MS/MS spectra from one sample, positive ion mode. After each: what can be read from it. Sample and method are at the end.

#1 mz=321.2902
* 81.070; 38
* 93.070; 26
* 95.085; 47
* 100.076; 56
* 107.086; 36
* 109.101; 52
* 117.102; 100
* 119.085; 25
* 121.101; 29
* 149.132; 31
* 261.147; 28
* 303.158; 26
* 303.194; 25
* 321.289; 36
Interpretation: Low-mass fragments fit 149.132 C11H17+, 119.085 C9H11+, 117.102 C5H13N2O+, 109.101 C8H13+, 107.086 C8H11+, 100.076 C5H10NO+, 95.085 C7H11+, 93.070 C7H9+, 81.070 C6H9+. Ranked ion formulas (unconfirmed): C20H37N2O+, score 0.42. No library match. Retention 506 s.

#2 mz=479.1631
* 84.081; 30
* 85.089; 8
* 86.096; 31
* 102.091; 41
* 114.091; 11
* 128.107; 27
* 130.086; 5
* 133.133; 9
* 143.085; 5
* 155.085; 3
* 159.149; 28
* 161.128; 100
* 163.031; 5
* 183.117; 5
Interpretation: Low-mass fragments fit 161.128 C7H17N2O2+, 159.149 C8H19N2O+, 133.133 C6H17N2O+, 128.107 C7H14NO+, 114.091 C6H12NO+, 102.091 C5H12NO+, 86.096 C5H12N+, 84.081 C5H10N+. Possible markers: 86.096 (leucine or isoleucine immonium), 84.081 (lysine or pipecolate immonium). Ranked ion formulas (unconfirmed): C26H27N2O5S+, score 0.09. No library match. Retention 507 s.

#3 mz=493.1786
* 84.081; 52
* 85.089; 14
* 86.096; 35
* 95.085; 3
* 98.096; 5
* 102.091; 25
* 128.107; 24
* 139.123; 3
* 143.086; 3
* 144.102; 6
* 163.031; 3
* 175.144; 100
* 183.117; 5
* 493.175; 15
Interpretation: Low-mass fragments fit 144.102 C7H14NO2+, 128.107 C7H14NO+, 102.091 C5H12NO+, 98.096 C6H12N+, 86.096 C5H12N+, 84.081 C5H10N+. Possible markers: 86.096 (leucine or isoleucine immonium), 84.081 (lysine or pipecolate immonium). Ranked ion formulas (unconfirmed): C18H29N4O12+, score 0.11. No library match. Retention 507 s.

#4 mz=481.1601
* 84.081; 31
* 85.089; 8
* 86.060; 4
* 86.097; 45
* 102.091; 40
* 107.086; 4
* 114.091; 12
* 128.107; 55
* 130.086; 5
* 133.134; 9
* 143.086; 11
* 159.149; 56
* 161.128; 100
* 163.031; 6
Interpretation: Low-mass fragments fit 161.128 C7H17N2O2+, 159.149 C8H19N2O+, 143.086 C11H11+, 133.134 C6H17N2O+, 130.086 C6H12NO2+, 128.107 C7H14NO+, 114.091 C6H12NO+, 102.091 C5H12NO+, 86.097 C5H12N+, 84.081 C5H10N+. Possible markers: 86.097 (leucine or isoleucine immonium), 84.081 (lysine or pipecolate immonium). Ranked ion formulas (unconfirmed): C25H25N2O8+, score 0.16. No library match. Retention 508 s.

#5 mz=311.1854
* 95.086; 5 (C7H11+)
* 99.080; 5 (C6H11O+)
* 116.071; 5
* 121.101; 6
* 139.112; 9 (C9H15O+)
* 167.107; 48 (C10H15O2+)
* 181.050; 4 (C9H9O4+)
* 183.102; 11 (C10H15O3+)
* 185.117; 5 (C10H17O3+)
* 209.117; 20 (C12H17O3+)
* 237.112; 12 (C13H17O4+ loss of C4H10O)
* 265.180; 100 (C16H25O3+ loss of CH2O2)
* 293.175; 98 (C17H25O4+ loss of H2O)
* 311.186; 18 (C17H27O5+ precursor)
Interpretation: Likely formula C17H26O5 ([M+H]+, ion C17H27O5+). This scan alone may not settle the call. Retention 510 s.

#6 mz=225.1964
* 83.086; 6 (C6H11+)
* 99.044; 4
* 100.112; 36 (C6H14N+)
* 107.086; 5 (C8H11+)
* 109.065; 5 (C7H9O+)
* 109.101; 5 (C8H13+)
* 121.101; 5
* 123.080; 11 (C8H11O+)
* 143.118; 8 (C7H15N2O+ loss of C6H10)
* 149.096; 5
* 165.127; 5 (C11H17O+ loss of C2H8N2)
* 179.143; 5 (C12H19O+ loss of CH6N2)
* 207.138; 5
* 225.196; 100 (C13H25N2O+ precursor)
Interpretation: [M+H]+ of C13H24N2O; best candidate, uncertain: Dicyclohexylurea, O=C(NC1CCCCC1)NC1CCCCC1. Retention 513 s.
Candidates for C13H24N2O [M+H]+, with the chance of each: Dicyclohexylurea, O=C(NC1CCCCC1)NC1CCCCC1, p=69% | something else, p=31%

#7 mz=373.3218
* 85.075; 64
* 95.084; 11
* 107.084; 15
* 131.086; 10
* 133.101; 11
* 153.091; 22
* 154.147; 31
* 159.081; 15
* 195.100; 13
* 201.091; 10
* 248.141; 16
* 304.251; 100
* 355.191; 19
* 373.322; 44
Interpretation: Low-mass fragments fit 153.091 C9H13O2+, 131.086 C10H11+. No formula scored well. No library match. Retention 513 s.

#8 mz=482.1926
* 95.086; 7 (C7H11+)
* 107.086; 7 (C8H11+)
* 109.101; 7 (C8H13+)
* 145.101; 6 (C11H13+)
* 362.150; 21 (C21H20N3O3+)
* 363.165; 6
* 376.166; 9 (C22H22N3O3+)
* 380.161; 10 (C21H22N3O4+)
* 389.138; 12 (C24H21O5+ loss of CH7N3O2)
* 404.160; 52 (C23H22N3O4+ loss of C2H6O3)
* 422.171; 100 (C23H24N3O5+ loss of C2H4O2)
* 432.155; 6 (C24H22N3O5+ loss of CH6O2)
* 450.166; 32 (C24H24N3O6+ loss of CH4O)
* 482.190; 47 (C25H28N3O7+ precursor)
Interpretation: Likely formula C25H27N3O7 ([M+H]+, ion C25H28N3O7+). Retention 516 s.

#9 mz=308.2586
* 81.070; 78 (C6H9+)
* 95.086; 86 (C7H11+)
* 99.044; 37 (C5H7O2+)
* 104.071; 100 (C4H10NO2+)
* 107.086; 47 (C8H11+)
* 109.101; 73 (C8H13+)
* 121.101; 38
* 135.080; 41 (C9H11O+)
* 135.117; 42 (C10H15+)
* 149.133; 47 (C11H17+)
* 273.150; 35
* 273.186; 50
* 291.160; 40
* 291.196; 38
Interpretation: Likely formula C19H33NO2 ([M+H]+, ion C19H34NO2+). Class: Prenol lipids. Retention 518 s.
Candidates for C19H33NO2 [M+H]+, with the chance of each: CC(C)=CCCC(C)=CCCC(C)=CCOC(=O)CCCN (in silico), p=6% | CC(C)=CCCC(C)=CCCC(C)=CCOC(=O)NC(C)C, p=4% | CC(C)=CCCC(C)=CCCC(C)=CCNCCCC(=O)O (in silico), p=3% | something else, p=87%

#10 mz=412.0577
* 93.070; 6 (C7H9+)
* 95.085; 5 (C7H11+)
* 99.044; 5 (C5H7O2+)
* 107.086; 6 (C8H11+)
* 109.065; 5
* 109.101; 6
* 119.086; 5
* 121.101; 5
* 133.101; 5
* 159.117; 5
* 333.085; 16 (C17H12F3N2O2+ loss of HNO2S)
* 377.194; 5
* 392.051; 23 (C17H12F2N3O4S+ loss of HF)
* 412.058; 100 (C17H13F3N3O4S+ precursor)
Interpretation: [M+H]+ of C17H12F3N3O4S; a weak lead is Carboxylic acid celecoxib, NS(=O)(=O)c1ccc(-n2nc(C(F)(F)F)cc2-c2ccc(C(=O)O)cc2)cc1 or something close to it. This scan alone may not settle the call. Retention 519 s.
Candidates for C17H12F3N3O4S [M+H]+, with the chance of each: Carboxylic acid celecoxib, NS(=O)(=O)c1ccc(-n2nc(C(F)(F)F)cc2-c2ccc(C(=O)O)cc2)cc1, p=38% | something else, p=62%

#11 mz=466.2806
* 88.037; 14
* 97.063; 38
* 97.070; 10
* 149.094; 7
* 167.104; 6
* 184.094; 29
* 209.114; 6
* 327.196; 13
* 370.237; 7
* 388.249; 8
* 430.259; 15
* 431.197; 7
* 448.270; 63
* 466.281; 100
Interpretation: Best ion formula, uncertain: C25H40NO7+. This spectrum alone may not be enough to confirm it. Retention 523 s.

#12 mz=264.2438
* 75.044; 2
* 81.070; 1
* 95.086; 1
* 111.092; 1
* 128.118; 28 (C6H14N3+)
* 154.159; 1
* 189.115; 1
* 196.181; 35 (C11H22N3+ loss of C5H8)
* 218.164; 1
* 232.133; 4
* 246.158; 2
* 246.219; 1
* 247.133; 1
* 264.244; 100 (C16H30N3+ precursor)
Interpretation: Likely formula C16H29N3 ([M+H]+, ion C16H30N3+). Retention 526 s.
Candidates for C16H29N3 [M+H]+, with the chance of each: 1,2,3-tris(3-methylbut-2-enyl)guanidine, CC(C)=CCN=C(NCC=C(C)C)NCC=C(C)C, p=21% | CC(C)=CCNC(=N)N(CC=C(C)C)CC=C(C)C (in silico), p=13% | something else, p=66%

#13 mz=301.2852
* 81.070; 7 (C6H9+)
* 93.070; 24 (C7H9+)
* 95.086; 10 (C7H11+)
* 105.070; 6 (C8H9+)
* 107.086; 7 (C8H11+)
* 109.101; 7 (C8H13+)
* 119.086; 7 (C9H11+)
* 121.101; 20
* 145.101; 8 (C11H13+)
* 189.103; 11
* 240.232; 100 (C15H30NO+ loss of C2H7NO)
* 283.170; 8
* 283.207; 8
* 301.285; 9 (C17H37N2O2+ precursor)
Interpretation: Best ion formula, uncertain: C17H37N2O2+. Retention 530 s.
Candidates for C17H36N2O2 [M+H]+, with the chance of each: lauramidopropyl dimethylamine oxide, CCCCCCCCCCCC(=O)NCCC[N+](C)(C)[O-], p=38% | something else, p=62%

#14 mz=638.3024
* 87.044; 21 (C4H7O2+)
* 105.055; 3
* 155.070; 100 (C8H11O3+)
* 173.081; 18 (C8H13O4+)
* 191.091; 7 (C8H15O5+)
* 241.107; 13 (C12H17O5+)
* 259.118; 21 (C12H19O6+)
* 277.128; 6 (C12H21O7+)
* 327.144; 2
* 345.155; 14 (C16H25O8+)
* 363.165; 5 (C16H27O9+)
* 431.191; 4 (C20H31O10+)
* 449.202; 3
Interpretation: Likely CC(O)CC(=O)OC(C)CC(=O)OC(C)CC(=O)OC(C)CC(=O)OC(C)CC(=O)OC(C)CC(=O)OC(C)CC(=O)O (C28H44O15, [M+NH4]+). Class: Carboxylic acids and derivatives. Retention 531 s.
Candidates for C28H44O15 [M+NH4]+, with the chance of each: CC(O)CC(=O)OC(C)CC(=O)OC(C)CC(=O)OC(C)CC(=O)OC(C)CC(=O)OC(C)CC(=O)OC(C)CC(=O)O, p=75% | something else, p=25%

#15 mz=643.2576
* 93.070; 2 (C7H9+)
* 95.086; 3 (C7H11+)
* 109.101; 3 (C8H13+)
* 195.063; 27 (C8H12NaO4+)
* 213.073; 8 (C8H14NaO5+)
* 281.100; 42 (C12H18NaO6+)
* 299.110; 11 (C12H20NaO7+)
* 367.136; 28 (C16H24NaO8+)
* 385.146; 13 (C16H26NaO9+)
* 453.173; 14 (C20H30NaO10+)
* 471.185; 8
* 539.208; 8 (C24H36NaO12+)
* 557.219; 7 (C24H38NaO13+ loss of C4H6O2)
* 643.257; 100 (C28H44NaO15+ precursor)
Interpretation: Likely CC(O)CC(=O)OC(C)CC(=O)OC(C)CC(=O)OC(C)CC(=O)OC(C)CC(=O)OC(C)CC(=O)OC(C)CC(=O)O (C28H44O15, [M+Na]+). Retention 532 s.
Candidates for C28H44O15 [M+Na]+, with the chance of each: CC(O)CC(=O)OC(C)CC(=O)OC(C)CC(=O)OC(C)CC(=O)OC(C)CC(=O)OC(C)CC(=O)OC(C)CC(=O)O, p=78% | something else, p=22%

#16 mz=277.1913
* 93.070; 7 (C7H9+)
* 95.086; 40 (C7H11+)
* 107.086; 7 (C8H11+)
* 119.086; 7 (C9H11+)
* 121.101; 7
* 130.065; 28 (C9H8N+)
* 133.101; 8
* 136.076; 7 (C8H10NO+)
* 142.123; 23 (C8H16NO+)
* 148.076; 100 (C9H10NO+)
* 159.117; 7 (C12H15+)
* 184.133; 81 (C10H18NO2+ loss of C6H7N)
* 259.133; 6
* 259.169; 7
Interpretation: Likely formula C16H24N2O2 ([M+H]+, ion C16H25N2O2+). Retention 533 s.

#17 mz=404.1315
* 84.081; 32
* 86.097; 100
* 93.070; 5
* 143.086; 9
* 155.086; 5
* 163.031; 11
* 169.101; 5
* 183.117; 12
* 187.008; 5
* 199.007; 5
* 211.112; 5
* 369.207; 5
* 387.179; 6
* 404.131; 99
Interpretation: Low-mass fragments fit 143.086 C11H11+, 86.097 C5H12N+, 84.081 C5H10N+. Possible markers: 86.097 (leucine or isoleucine immonium), 84.081 (lysine or pipecolate immonium). No formula scored well. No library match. Retention 535 s.

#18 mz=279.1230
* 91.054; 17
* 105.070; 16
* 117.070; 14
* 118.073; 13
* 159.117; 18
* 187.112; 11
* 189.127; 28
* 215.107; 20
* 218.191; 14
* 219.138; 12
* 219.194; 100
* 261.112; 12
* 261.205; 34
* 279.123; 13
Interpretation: Neutral losses: H2O to 261.112, CH2O2 + H2O to 215.107, C6H10O5 to 117.070. Low-mass fragments fit 159.117 C12H15+, 117.070 C9H9+, 105.070 C8H9+, 91.054 C7H7+. Possible markers: 91.054 (benzyl or tropylium). No formula scored well. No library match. Retention 536 s.

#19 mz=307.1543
* 95.086; 4 (C7H11+)
* 107.086; 5 (C8H11+)
* 109.065; 5 (C7H9O+)
* 109.101; 5 (C8H13+)
* 205.086; 9 (C12H13O3+)
* 229.123; 37 (C15H17O2+ loss of C2H6O3)
* 233.081; 16 (C13H13O4+ loss of C4H10O)
* 247.133; 7 (C15H19O3+ loss of C2H4O2)
* 261.149; 15 (C16H21O3+ loss of CH2O2)
* 261.221; 5
* 289.144; 5 (C17H21O4+ loss of H2O)
* 289.180; 5
* 289.216; 26
* 307.154; 100 (C17H23O5+ precursor)
Interpretation: Likely formula C17H22O5 ([M+H]+, ion C17H23O5+). Retention 536 s.

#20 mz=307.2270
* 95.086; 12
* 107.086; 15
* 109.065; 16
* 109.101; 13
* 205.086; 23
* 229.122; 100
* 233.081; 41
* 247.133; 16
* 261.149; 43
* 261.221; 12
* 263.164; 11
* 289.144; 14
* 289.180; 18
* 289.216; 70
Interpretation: The ion is C19H31O3+. This scan alone may not settle the call. Retention 536 s.

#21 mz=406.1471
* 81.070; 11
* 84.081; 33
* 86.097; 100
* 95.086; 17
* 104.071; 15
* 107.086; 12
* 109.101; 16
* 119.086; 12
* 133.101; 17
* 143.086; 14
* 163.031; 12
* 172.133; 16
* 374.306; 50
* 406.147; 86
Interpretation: Low-mass fragments fit 172.133 C9H18NO2+, 143.086 C11H11+, 119.086 C9H11+, 109.101 C8H13+, 107.086 C8H11+, 104.071 C4H10NO2+, 95.086 C7H11+, 86.097 C5H12N+, 84.081 C5H10N+, 81.070 C6H9+. Possible markers: 86.097 (leucine or isoleucine immonium), 84.081 (lysine or pipecolate immonium). No formula scored well. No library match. Retention 539 s.

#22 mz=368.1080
* 85.065; 33 (C5H9O+)
* 93.070; 28
* 95.086; 34 (C7H11+)
* 107.086; 37 (C8H11+)
* 109.101; 37 (C8H13+)
* 119.086; 28
* 165.128; 39 (C11H17O+)
* 217.122; 35 (C14H17O2+)
* 277.144; 75
* 287.201; 36
* 315.195; 44
* 319.154; 49
* 333.206; 59
* 368.108; 100 (C16H19FN3O4S+ precursor)
Interpretation: Likely formula C16H18FN3O4S ([M+H]+, ion C16H19FN3O4S+). This scan alone may not settle the call. Retention 543 s.
Candidates for C16H18FN3O4S [M+H]+, with the chance of each: CC(C)c1nc(N(C)S(C)(=O)=O)nc(-c2ccc(F)cc2)c1C(=O)O, p=20% | something else, p=80%

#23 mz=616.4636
* 81.070; 3
* 95.086; 3
* 97.065; 5 (C6H9O+)
* 99.081; 5 (C6H11O+)
* 101.096; 3
* 107.085; 3
* 115.075; 11 (C6H11O2+)
* 117.091; 100 (C6H13O2+)
* 119.086; 3
* 133.102; 2
* 175.133; 40 (C9H19O3+)
* 233.175; 16 (C12H25O4+)
* 291.216; 3
* 598.338; 5
Interpretation: [M+NH4]+ of C30H62O11; best candidate, uncertain: PPG (10), CC(O)COC(C)COC(C)COC(C)COC(C)COC(C)COC(C)COC(C)COC(C)COC(C)CO. Retention 544 s.
Candidates for C30H62O11 [M+NH4]+, with the chance of each: PPG (10), CC(O)COC(C)COC(C)COC(C)COC(C)COC(C)COC(C)COC(C)COC(C)COC(C)CO, p=67% | CC(O)COC(C)COC(C)COC(C)COC(C)COCC(C)OCC(C)OCC(C)OCC(C)OCC(C)O, p=7% | something else, p=26%

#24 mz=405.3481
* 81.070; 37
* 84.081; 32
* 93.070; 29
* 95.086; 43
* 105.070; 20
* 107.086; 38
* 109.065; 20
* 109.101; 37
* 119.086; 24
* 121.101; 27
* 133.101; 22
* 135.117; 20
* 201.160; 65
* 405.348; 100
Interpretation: Ranked ion formulas (unconfirmed): C25H45N2O2+, score 0.75. Top candidate: [M+H]+ of C25H44N2O2. Assuming C25H45N2O2+: fragment formulas: 201.160 C10H21N2O2+, 135.117 C10H15+, 119.086 C9H11+, 109.101 C8H13+, 109.065 C7H9O+, 107.086 C8H11+, 105.070 C8H9+, 95.086 C7H11+, 93.070 C7H9+, 84.081 C5H10N+, 81.070 C6H9+. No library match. Retention 550 s.

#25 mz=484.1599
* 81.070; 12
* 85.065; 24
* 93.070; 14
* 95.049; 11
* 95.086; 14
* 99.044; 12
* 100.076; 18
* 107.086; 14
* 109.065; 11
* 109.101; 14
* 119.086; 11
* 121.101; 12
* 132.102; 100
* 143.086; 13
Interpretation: Ranked ion formulas (unconfirmed): C25H26NO9+, score 0.65; C17H30N3O11S+, score 0.11. Assuming C25H26NO9+: fragments: 143.086 C11H11+, 119.086 C9H11+, 109.101 C8H13+, 109.065 C7H9O+, 107.086 C8H11+, 99.044 C5H7O2+, 95.086 C7H11+, 95.049 C6H7O+, 93.070 C7H9+, 85.065 C5H9O+, 81.070 C6H9+. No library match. Retention 551 s.

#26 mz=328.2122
* 93.070; 15 (C7H9+)
* 107.086; 14 (C8H11+)
* 111.080; 32 (C7H11O+)
* 139.039; 56 (C7H7O3+)
* 149.096; 14 (C10H13O+)
* 181.050; 100
* 190.050; 15
* 199.060; 99 (C9H11O5+)
* 209.117; 54 (C12H17O3+)
* 237.112; 25
* 279.159; 19 (C16H23O4+ loss of CH7NO)
* 293.174; 14 (C17H25O4+ loss of H2O + NH3)
* 293.210; 16
* 300.124; 15
Interpretation: The ion is C17H30NO5+. This scan alone may not settle the call. Retention 554 s.

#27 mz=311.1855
* 111.044; 4 (C6H7O2+)
* 153.055; 9 (C8H9O3+)
* 181.049; 5 (C9H9O4+)
* 181.122; 3
* 191.106; 5 (C12H15O2+)
* 209.117; 100 (C12H17O3+)
* 237.112; 80 (C13H17O4+ loss of C4H10O)
* 255.123; 16 (C13H19O5+ loss of C4H8)
* 293.175; 7 (C17H25O4+ loss of H2O)
* 311.185; 6 (C17H27O5+ precursor)
Interpretation: Likely formula C17H26O5 ([M+H]+, ion C17H27O5+). Retention 556 s.

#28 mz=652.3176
* 83.049; 49 (C5H7O+)
* 87.044; 30 (C4H7O2+)
* 93.070; 15 (C7H9+)
* 95.049; 16 (C6H7O+)
* 95.086; 20 (C7H11+)
* 101.060; 19 (C5H9O2+)
* 107.086; 16 (C8H11+)
* 109.101; 15 (C8H13+)
* 121.101; 17
* 155.070; 100 (C8H11O3+)
* 169.086; 17 (C9H13O3+)
* 173.081; 21 (C8H13O4+)
* 259.117; 19 (C12H19O6+)
* 652.316; 29 (C29H50NO15+ precursor)
Interpretation: The ion is C29H50NO15+. Class: Carboxylic acids and derivatives. This scan alone may not settle the call. Retention 559 s.

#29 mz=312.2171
* 81.070; 11 (C6H9+)
* 85.028; 11 (C4H5O2+)
* 93.070; 8 (C7H9+)
* 95.086; 13 (C7H11+)
* 114.055; 13 (C5H8NO2+)
* 116.071; 77 (C5H10NO2+)
* 133.101; 11
* 161.096; 49 (C11H13O+)
* 179.070; 16
* 203.106; 18
* 221.117; 100
* 277.180; 32 (C17H25O3+ loss of H2O + NH3)
* 294.207; 45 (C17H28NO3+ loss of H2O)
* 312.218; 11 (C17H30NO4+ precursor)
Interpretation: Likely formula C17H29NO4 ([M+H]+, ion C17H30NO4+). Retention 561 s.

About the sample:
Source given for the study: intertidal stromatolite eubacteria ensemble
Instrument: Q Exactive
Material: pool water (dissolved organic matter)
Setting: stromatolite barrage pool
Method: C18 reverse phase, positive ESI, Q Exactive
Extract: methanol (100%)
Site: S8
Title: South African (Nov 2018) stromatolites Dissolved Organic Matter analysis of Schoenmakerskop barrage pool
